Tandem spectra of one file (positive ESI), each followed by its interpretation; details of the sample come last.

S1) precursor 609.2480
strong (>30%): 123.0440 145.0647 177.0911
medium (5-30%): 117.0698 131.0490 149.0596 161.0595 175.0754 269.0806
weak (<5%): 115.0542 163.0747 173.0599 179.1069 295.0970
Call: Tentative formulas, best first: C37H37O8+, score 0.63. The first would be C37H36O8 as [M+H]+. If C37H37O8+: peaks explained: 269.0806 C16H13O4+, 177.0911 C11H13O2+, 175.0754 C11H11O2+, 161.0595 C10H9O2+, 149.0596 C9H9O2+, 145.0647 C10H9O+, 131.0490 C9H7O+, 123.0440 C7H7O2+, 117.0698 C9H9+, 115.0542 C9H7+. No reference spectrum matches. tR 478 s.

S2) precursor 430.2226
strong (>30%): 191.0856 [C15H11+] 219.0808 [C16H11O+] 237.0915 [C16H13O2+] 247.0758 263.0703 265.0864 277.0868
medium (5-30%): 123.0444 [C7H7O2+] 147.0436 [C9H7O2+] 149.0595 [C9H9O2+] 235.0750 [C16H11O2+] 267.1017 [C17H15O3+] 293.0817 348.0102
Call: Ion formula probably C24H32NO6+. tR 479 s.

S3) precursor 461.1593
strong (>30%): 161.0597 [C10H9O2+]
medium (5-30%): 123.0439 [C7H7O2+] 131.0490 [C9H7O+] 145.0648 [C10H9O+] 149.0597 [C9H9O2+] 163.0754 [C10H11O2+] 173.0599 [C11H9O2+] 177.0548 [C10H9O3+] 185.0599 [C12H9O2+] 211.0757 [C14H11O2+] 212.0835 225.0915 [C15H13O2+] 227.0707 [C14H11O3+] 255.0656 [C15H11O4+]
Call: C27H25O7+; most likely C27H24O7 as [M+H]+. No structure assigned. tR 480 s.

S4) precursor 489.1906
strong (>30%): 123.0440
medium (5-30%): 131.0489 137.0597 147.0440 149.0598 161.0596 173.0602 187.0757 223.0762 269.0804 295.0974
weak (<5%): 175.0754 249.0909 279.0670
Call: By mass alone: 137.0597 C8H9O2+, 123.0440 C7H7O2+. No confident formula. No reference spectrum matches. tR 481 s.

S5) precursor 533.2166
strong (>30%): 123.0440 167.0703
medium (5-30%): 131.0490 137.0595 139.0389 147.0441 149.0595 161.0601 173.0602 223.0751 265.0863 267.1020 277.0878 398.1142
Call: By mass alone: 167.0703 C9H11O3+, 139.0389 C7H7O3+, 123.0440 C7H7O2+. No confident formula. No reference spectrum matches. tR 483 s.

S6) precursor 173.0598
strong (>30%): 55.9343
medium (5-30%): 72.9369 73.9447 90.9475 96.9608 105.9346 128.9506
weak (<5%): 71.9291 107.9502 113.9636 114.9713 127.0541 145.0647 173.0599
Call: Ion formula probably C11H9O2+. Another ion of the same compound would help confirm this. Some main peaks are unassigned, so the spectrum may be mixed. tR 483 s.

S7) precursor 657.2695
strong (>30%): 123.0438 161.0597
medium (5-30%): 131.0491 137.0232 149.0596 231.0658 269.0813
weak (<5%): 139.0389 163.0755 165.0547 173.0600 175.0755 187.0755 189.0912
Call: Tentative formulas, best first: C38H41O10+, score 0.69. The first would be C38H40O10 as [M+H]+. If C38H41O10+: assigned ions: 269.0813 C16H13O4+, 231.0658 C13H11O4+, 163.0755 C10H11O2+, 161.0597 C10H9O2+, 149.0596 C9H9O2+, 137.0232 C7H5O3+, 131.0491 C9H7O+, 123.0438 C7H7O2+. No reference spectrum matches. tR 485 s.

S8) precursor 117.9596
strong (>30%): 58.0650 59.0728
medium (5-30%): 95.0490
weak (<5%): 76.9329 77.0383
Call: No confident formula. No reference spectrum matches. tR 486 s.

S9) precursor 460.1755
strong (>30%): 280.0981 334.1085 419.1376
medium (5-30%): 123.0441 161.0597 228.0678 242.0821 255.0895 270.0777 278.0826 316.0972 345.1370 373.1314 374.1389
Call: Ion formula probably C27H26NO6+. Another ion of the same compound would help confirm this. tR 486 s.

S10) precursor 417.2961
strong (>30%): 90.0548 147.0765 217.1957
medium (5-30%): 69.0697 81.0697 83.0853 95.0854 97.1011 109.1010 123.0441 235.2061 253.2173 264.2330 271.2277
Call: By mass alone: 147.0765 C5H11N2O3+, 123.0441 C7H7O2+, 109.1010 C8H13+, 97.1011 C7H13+, 95.0854 C7H11+, 90.0548 C3H8NO2+, 83.0853 C6H11+, 81.0697 C6H9+, 69.0697 C5H9+. No confident formula. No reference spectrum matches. tR 487 s.

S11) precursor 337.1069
strong (>30%): 68.9969 [C3HO2+] 167.0857 [C13H11+] 207.0807 [C15H11O+] 211.0757 [C14H11O2+] 235.0759 [C16H11O2+] 239.0708 [C15H11O3+] 262.0633 263.0706 [C17H11O3+]
medium (5-30%): 183.0807 [C13H11O+] 195.0806 [C14H11O+] 221.0603 [C15H9O2+] 253.0862 [C16H13O3+] 263.1068 [C18H15O2+] 267.0665
Call: C20H17O5+; most likely C20H16O5 as [M+H]+. No structure assigned. tR 488 s.

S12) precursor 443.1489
strong (>30%): 123.0441 [C7H7O2+] 147.0443 [C9H7O2+] 161.0599 [C10H9O2+] 173.0599 [C11H9O2+] 295.0981
medium (5-30%): 131.0493 [C9H7O+] 145.0647 [C10H9O+] 159.0807 [C11H11O+] 242.0578 [C14H10O4+•] 249.0918 255.0660 256.0739 265.0865 [C17H13O3+] 293.0818
Call: Tentatively Mulberrofuran H, CC12C=C(c3c(O)cc(-c4cc5ccc(O)cc5o4)cc3O)CC(C1)c1ccc(O)cc1O2 or a related isomer (C27H22O6, [M+H]+). tR 491 s.
Candidates for C27H22O6 [M+H]+, with the chance of each: 15% Mulberrofuran H, CC12C=C(c3c(O)cc(-c4cc5ccc(O)cc5o4)cc3O)CC(C1)c1ccc(O)cc1O2; 85% none of these

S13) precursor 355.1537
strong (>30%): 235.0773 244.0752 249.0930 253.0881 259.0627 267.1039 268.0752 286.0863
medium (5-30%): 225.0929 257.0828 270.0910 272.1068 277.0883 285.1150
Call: Ion formula probably C21H23O5+. This scan alone may not settle the call. tR 493 s.

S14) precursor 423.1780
strong (>30%): 303.0629 323.0890 [C17H16NaO5+] 367.1151 [C19H20NaO6+] 382.1391 [C20H23NaO6+•]
medium (5-30%): 278.0545 292.0712 321.0729 [C17H14NaO5+] 337.1042 [C18H18NaO5+]
weak (<5%): 205.0472 239.7999 291.0632 [C16H12NaO4+] 309.0684 318.0840 377.1401
Call: Ion formula probably C23H28NaO6+. Another ion of the same compound would help confirm this. tR 493 s.

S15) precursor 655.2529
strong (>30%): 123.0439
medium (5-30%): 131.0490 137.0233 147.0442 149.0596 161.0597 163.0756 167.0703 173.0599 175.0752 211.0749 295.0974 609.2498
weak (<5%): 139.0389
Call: By mass alone: 167.0703 C9H11O3+, 123.0439 C7H7O2+. Tentative formulas, best first: C38H39O10+, score 0.44. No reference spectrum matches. tR 495 s.

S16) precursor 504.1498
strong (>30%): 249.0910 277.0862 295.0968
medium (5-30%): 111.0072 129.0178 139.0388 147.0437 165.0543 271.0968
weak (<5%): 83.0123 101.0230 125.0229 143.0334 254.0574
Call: Tentative formulas, best first: C24H26NO11+, score 0.83. If C24H26NO11+: fragment formulas: 295.0968 C18H15O4+, 277.0862 C18H13O3+, 271.0968 C16H15O4+, 249.0910 C17H13O2+, 165.0543 C9H9O3+, 147.0437 C9H7O2+, 143.0334 C6H7O4+, 139.0388 C7H7O3+, 129.0178 C5H5O4+, 111.0072 C5H3O3+, 101.0230 C4H5O3+. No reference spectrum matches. tR 496 s.

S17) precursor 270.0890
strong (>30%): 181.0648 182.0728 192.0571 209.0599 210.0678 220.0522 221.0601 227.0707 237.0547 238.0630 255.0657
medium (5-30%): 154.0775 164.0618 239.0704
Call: Precursor loses CH4O to 238.0630, C2H4O2 to 210.0678. Tentative formulas, best first: C12H17NO4P+, score 0.83. The first would be C12H16NO4P as [M+H]+. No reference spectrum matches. tR 497 s.

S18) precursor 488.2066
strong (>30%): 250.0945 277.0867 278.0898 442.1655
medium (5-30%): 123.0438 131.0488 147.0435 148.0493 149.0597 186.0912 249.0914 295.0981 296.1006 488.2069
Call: By mass alone: 123.0438 C7H7O2+. Tentative formulas, best first: C21H34N3O8S+, score 0.36. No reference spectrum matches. tR 497 s.

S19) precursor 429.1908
strong (>30%): 199.0754 [C13H11O2+] 263.0707 267.0657 [C16H11O4+] 309.0764
medium (5-30%): 111.0075 [C5H3O3+] 197.0597 [C13H9O2+] 223.0758 [C15H11O2+] 235.0758 [C16H11O2+] 239.0707 [C15H11O3+] 249.0550 253.0862 [C16H13O3+] 281.0816 291.0658 308.0685
Call: C24H29O7+; most likely C24H28O7 as [M+H]+. No structure assigned. tR 501 s.

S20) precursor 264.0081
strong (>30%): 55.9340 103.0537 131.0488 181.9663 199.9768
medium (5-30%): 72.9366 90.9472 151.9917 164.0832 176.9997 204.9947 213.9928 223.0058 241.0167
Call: Probably not a sample metabolite as such: iron adduct ion, FeC11H12O4+. tR 501 s.

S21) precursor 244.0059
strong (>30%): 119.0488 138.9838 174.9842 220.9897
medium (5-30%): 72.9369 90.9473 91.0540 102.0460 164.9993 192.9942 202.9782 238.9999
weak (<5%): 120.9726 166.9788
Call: Probably not a sample metabolite as such: iron adduct ion, FeC11H10NO2+. tR 502 s.

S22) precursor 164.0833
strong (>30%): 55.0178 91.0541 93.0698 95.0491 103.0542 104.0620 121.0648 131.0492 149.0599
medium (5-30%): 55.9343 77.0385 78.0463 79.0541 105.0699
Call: Precursor loses C2H4O2 to 104.0620. By mass alone: 121.0648 C8H9O+, 105.0699 C8H9+, 103.0542 C8H7+, 95.0491 C6H7O+, 93.0698 C7H9+, 91.0541 C7H7+, 79.0541 C6H7+, 77.0385 C6H5+, 55.0178 C3H3O+. No confident formula. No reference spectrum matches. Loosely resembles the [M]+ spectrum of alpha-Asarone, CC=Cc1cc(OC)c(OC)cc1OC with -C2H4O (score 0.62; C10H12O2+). tR 502 s.

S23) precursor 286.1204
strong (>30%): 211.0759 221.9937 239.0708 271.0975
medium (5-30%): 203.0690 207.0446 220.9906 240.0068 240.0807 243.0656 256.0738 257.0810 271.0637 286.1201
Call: Tentative formulas, best first: C14H21ClNO3+, score 0.14. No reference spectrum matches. tR 503 s.

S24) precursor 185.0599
strong (>30%): 98.9613 115.0542 [C9H7+] 116.9719 128.0620 [C10H8+•] 129.0698 [C10H9+]
medium (5-30%): 57.9347 58.9425 75.9452 99.9691 117.9797 126.9675 133.0648 145.0648 157.0648 [C11H9O+]
Call: Ion formula probably C12H9O2+. tR 504 s.

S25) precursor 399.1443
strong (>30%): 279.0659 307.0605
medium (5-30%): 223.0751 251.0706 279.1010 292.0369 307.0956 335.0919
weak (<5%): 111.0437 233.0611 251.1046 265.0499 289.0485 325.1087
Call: C22H23O7+; most likely C22H22O7 as [M+H]+. No structure assigned. Some main peaks are unassigned, so the spectrum may be mixed. tR 504 s.

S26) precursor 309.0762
strong (>30%): 65.0385 [C5H5+] 93.0334 [C6H5O+] 121.0285 [C7H5O2+] 179.0860 [C14H11+] 189.0702 [C15H9+] 207.0810 [C15H11O+] 235.0761
medium (5-30%): 123.0442 [C7H7O2+] 160.0519 [C10H8O2+•] 178.0779 [C14H10+•] 187.0396 [C11H7O3+] 210.0681 [C14H10O2+•] 217.0656 263.0713
Call: C18H13O5+; most likely C18H12O5 as [M+H]+. No structure assigned. tR 504 s.

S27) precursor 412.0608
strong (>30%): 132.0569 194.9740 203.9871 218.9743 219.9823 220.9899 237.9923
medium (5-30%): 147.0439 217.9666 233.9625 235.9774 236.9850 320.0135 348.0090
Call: No confident formula. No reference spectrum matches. tR 504 s.

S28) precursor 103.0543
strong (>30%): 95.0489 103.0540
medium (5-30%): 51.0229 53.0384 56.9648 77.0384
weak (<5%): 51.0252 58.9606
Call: The ion is C8H7+. Some main peaks are unassigned, so the spectrum may be mixed. tR 505 s.

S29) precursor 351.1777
strong (>30%): 205.0471 [C9H10NaO4+]
medium (5-30%): 175.0752 [C11H11O2+] 351.1785 [C17H28NaO6+ (precursor)]
weak (<5%): 123.0443 133.1031 137.0602 161.0598 166.0156 189.0915 223.0573 322.1388
Call: Ion formula probably C17H28NaO6+. tR 507 s.

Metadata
Source: Piper
Mass spectrometer: Orbitrap ID-X
Preparation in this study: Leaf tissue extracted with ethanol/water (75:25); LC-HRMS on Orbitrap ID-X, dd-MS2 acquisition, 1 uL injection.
Material: leaf
Method: LC-HRMS Orbitrap ID-X, dd-MS2, 1 uL injection
Extract: ethanol/water 75:25
Title: Piper Plants LC-HRMS Screening
